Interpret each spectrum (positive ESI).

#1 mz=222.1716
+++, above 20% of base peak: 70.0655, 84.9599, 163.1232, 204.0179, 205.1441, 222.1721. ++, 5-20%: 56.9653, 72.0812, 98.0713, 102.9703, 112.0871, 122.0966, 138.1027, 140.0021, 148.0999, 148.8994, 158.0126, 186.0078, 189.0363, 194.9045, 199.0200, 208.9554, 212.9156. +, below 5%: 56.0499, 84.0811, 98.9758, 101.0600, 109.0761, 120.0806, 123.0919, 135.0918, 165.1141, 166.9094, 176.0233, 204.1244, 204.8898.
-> Ion formula probably C11H20N5+. This spectrum alone may not be enough to confirm it. RT 0.3 min.

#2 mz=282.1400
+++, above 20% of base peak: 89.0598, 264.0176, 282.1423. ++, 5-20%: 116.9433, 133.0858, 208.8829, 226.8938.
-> No confident formula. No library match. RT 1.7 min.

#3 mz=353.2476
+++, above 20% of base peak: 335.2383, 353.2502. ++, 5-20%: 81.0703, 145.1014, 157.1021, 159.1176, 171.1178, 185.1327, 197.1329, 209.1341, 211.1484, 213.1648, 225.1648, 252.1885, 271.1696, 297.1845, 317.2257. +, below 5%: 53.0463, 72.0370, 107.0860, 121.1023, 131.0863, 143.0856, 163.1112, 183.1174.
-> Neutral losses: H2O to 335.2383, C4H8 to 297.1845. By mass alone: 159.1176 C12H15+, 145.1014 C11H13+, 143.0856 C11H11+, 131.0863 C10H11+, 107.0860 C8H11+, 81.0703 C6H9+. No confident formula. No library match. RT 4.9 min.

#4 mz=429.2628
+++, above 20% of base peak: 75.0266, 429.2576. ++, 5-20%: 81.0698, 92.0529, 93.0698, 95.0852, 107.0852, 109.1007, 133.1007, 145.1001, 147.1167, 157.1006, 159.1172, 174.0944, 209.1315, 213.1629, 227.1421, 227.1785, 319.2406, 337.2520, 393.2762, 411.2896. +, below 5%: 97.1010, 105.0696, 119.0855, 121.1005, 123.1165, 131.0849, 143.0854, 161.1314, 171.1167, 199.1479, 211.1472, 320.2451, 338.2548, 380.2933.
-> By mass alone: 159.1172 C12H15+, 147.1167 C11H15+, 133.1007 C10H13+, 131.0849 C10H11+, 109.1007 C8H13+, 107.0852 C8H11+, 95.0852 C7H11+, 93.0698 C7H9+, 81.0698 C6H9+. No confident formula. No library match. RT 5.1 min.

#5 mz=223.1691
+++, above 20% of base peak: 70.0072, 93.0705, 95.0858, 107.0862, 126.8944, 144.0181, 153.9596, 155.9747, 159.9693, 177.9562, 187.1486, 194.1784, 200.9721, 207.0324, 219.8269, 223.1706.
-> Ion formula probably C14H23O2+. RT 6.8 min.

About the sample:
Organism: Rattus norvegicus
Mass spectrometer: Q Exactive
Preparation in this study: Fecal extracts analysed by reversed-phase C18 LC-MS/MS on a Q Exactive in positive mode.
Run details: setting: chronic disruption of rhythms; material: feces; treatment: control diet
Study: ONR Primary - Rat - fecal
Accession: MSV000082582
